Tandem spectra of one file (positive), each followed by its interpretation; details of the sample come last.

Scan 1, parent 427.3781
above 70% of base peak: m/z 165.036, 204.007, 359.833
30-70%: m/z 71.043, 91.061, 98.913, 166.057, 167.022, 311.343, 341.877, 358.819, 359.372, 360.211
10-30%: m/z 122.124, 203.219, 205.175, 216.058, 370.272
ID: The ion is C26H51O4+. A better scan would help confirm this. Some main peaks are unassigned, so the spectrum may be mixed. tR 3335 s.

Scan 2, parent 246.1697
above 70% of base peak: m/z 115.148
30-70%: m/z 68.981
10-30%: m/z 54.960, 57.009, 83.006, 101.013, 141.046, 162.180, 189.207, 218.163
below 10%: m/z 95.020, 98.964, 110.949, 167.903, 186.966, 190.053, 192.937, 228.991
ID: Best ion formula, uncertain: C12H24NO4+. Some main peaks are unassigned, so the spectrum may be mixed. tR 3335 s.

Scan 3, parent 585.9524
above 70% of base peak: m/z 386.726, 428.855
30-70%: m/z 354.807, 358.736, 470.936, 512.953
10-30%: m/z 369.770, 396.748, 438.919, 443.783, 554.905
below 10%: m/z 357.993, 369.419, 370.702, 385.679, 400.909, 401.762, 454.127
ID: Likely inorganic or metal-containing ion. tR 3336 s.

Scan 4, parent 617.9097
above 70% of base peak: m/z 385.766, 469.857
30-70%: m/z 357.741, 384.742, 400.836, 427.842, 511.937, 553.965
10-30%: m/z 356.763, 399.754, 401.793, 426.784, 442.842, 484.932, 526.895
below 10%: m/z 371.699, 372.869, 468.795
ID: Likely inorganic or metal-containing ion. tR 3335 s.

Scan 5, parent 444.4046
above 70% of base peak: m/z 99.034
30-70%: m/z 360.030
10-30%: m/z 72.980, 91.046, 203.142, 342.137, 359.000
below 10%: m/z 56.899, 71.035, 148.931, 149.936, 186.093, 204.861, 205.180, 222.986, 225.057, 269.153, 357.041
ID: Best ion formula, uncertain: C26H54NO4+. Some main peaks are unassigned, so the spectrum may be mixed. tR 3335 s.

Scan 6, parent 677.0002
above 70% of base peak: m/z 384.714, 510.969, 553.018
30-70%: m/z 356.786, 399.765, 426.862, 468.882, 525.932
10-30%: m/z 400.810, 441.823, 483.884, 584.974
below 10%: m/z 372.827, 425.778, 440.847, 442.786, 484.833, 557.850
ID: Likely inorganic or metal-containing ion. tR 3336 s.

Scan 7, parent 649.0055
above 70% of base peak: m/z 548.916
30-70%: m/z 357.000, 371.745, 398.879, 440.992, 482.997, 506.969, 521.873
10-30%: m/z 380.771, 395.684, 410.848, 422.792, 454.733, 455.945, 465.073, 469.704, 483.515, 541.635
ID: Likely inorganic or metal-containing ion. tR 3335 s.

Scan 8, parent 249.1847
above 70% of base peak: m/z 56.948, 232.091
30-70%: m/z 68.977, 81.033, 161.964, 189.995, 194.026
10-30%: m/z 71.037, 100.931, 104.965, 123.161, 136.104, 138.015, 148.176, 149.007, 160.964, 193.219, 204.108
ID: No confident match or formula. tR 3335 s.

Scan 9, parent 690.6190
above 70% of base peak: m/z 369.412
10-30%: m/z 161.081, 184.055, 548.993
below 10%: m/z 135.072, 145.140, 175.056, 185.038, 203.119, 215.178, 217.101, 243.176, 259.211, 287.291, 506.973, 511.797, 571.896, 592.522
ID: Best ion formula, uncertain: C47H80NO2+. A better scan would help confirm this. tR 3337 s.

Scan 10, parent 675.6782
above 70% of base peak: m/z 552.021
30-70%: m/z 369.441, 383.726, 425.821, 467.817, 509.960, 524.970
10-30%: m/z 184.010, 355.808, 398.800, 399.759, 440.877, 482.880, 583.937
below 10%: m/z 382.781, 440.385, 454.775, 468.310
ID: Likely inorganic or metal-containing ion. tR 3337 s.

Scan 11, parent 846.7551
above 70% of base peak: m/z 549.560 [C37H73O2+], 573.510 [C37H67NO3+•]
30-70%: m/z 184.037 [C8H8O5+•], 547.508 [C36H67O3+], 575.645 [C41H83+], 601.492
10-30%: m/z 81.035, 83.084, 97.062, 121.059, 123.051, 553.688, 786.790, 787.496, 810.767
below 10%: m/z 331.389, 577.340, 722.302
ID: Best ion formula, uncertain: C53H100NO6+. tR 3337 s.

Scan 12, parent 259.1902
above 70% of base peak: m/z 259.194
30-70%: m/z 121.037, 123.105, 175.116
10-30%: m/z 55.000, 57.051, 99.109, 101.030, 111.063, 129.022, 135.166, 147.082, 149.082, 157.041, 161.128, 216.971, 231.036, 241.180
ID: Losses from the precursor: H2O to 241.180. tR 3337 s.

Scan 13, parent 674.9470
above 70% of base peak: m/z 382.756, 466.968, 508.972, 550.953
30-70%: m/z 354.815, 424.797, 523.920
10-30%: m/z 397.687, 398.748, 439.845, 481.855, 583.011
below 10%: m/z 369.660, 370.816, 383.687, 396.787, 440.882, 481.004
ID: Likely inorganic or metal-containing ion. tR 3335 s.

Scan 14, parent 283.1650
above 70% of base peak: m/z 142.073, 143.057
30-70%: m/z 87.992
10-30%: m/z 54.962, 56.945, 89.018
below 10%: m/z 55.903, 71.001, 74.103, 83.105, 85.108, 86.013, 95.060 [C5H7N2+], 138.051, 167.995, 181.794, 212.025, 241.991
ID: Best ion formula, uncertain: C14H23N2O4+. A better scan would help confirm this. tR 3337 s.
Ranked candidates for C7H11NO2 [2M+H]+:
- 1-morpholin-4-ylprop-2-en-1-one, C=CC(=O)N1CCOCC1: 0.24
- other: 0.76

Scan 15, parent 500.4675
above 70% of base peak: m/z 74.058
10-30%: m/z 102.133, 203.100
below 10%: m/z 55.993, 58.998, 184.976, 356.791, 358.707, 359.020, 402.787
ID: Best ion formula, uncertain: C30H62NO4+. tR 3337 s.

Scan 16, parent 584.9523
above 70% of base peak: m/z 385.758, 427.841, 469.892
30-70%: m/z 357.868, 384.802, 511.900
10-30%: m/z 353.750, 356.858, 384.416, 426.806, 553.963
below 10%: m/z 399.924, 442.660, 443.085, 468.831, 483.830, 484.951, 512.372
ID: Likely inorganic or metal-containing ion. tR 3336 s.

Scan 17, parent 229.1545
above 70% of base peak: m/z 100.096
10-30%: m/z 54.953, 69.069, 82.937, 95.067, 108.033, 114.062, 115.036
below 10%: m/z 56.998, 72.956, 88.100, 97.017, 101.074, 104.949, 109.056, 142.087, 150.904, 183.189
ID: Best ion formula, uncertain: C11H21N2O3+. A better scan would help confirm this. tR 3337 s.

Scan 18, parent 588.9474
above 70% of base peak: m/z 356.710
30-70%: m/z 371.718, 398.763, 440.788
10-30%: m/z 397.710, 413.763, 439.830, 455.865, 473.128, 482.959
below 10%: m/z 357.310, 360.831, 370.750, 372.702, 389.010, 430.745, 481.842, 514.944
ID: Likely inorganic or metal-containing ion. tR 3337 s.

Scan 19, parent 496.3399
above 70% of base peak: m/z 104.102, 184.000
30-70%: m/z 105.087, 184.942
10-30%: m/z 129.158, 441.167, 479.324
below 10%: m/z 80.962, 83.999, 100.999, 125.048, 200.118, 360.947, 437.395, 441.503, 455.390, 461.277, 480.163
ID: The ion is C24H51NO7P+. Some main peaks are unassigned, so the spectrum may be mixed. tR 3337 s.

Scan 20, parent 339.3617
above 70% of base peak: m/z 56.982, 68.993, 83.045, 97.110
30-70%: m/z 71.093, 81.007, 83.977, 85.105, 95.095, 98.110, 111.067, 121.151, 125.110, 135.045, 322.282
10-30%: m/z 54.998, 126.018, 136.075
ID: Unassigned. tR 3336 s.

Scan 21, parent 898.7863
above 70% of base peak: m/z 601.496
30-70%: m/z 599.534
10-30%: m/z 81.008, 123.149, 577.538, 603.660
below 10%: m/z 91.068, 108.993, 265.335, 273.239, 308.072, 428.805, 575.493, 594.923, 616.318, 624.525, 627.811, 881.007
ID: Best ion formula, uncertain: C57H104NO6+. Some main peaks are unassigned, so the spectrum may be mixed. tR 3336 s.

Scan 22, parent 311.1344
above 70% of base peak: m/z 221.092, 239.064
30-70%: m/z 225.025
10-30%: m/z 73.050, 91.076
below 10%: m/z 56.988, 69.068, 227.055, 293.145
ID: Likely siloxane background ion. A better scan would help confirm this. tR 3337 s.

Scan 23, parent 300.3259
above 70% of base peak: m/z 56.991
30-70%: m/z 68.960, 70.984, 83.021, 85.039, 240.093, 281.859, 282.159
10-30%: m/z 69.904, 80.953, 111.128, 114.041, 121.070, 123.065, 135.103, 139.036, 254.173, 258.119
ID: No confident match or formula. tR 3335 s.

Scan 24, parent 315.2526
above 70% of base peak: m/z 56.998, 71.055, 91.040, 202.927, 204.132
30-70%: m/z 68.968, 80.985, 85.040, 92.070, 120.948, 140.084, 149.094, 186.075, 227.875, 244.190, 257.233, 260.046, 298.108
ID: Best ion formula, uncertain: C18H35O4+. A better scan would help confirm this. Some main peaks are unassigned, so the spectrum may be mixed. tR 3336 s.

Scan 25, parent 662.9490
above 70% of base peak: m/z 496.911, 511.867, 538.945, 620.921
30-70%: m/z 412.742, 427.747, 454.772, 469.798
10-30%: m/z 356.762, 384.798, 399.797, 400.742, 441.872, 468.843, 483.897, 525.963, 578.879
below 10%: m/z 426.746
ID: Likely inorganic or metal-containing ion. tR 3336 s.

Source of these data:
Organism or sample type: Homo sapiens
Instrument: Orbitrap Eclipse
Sample: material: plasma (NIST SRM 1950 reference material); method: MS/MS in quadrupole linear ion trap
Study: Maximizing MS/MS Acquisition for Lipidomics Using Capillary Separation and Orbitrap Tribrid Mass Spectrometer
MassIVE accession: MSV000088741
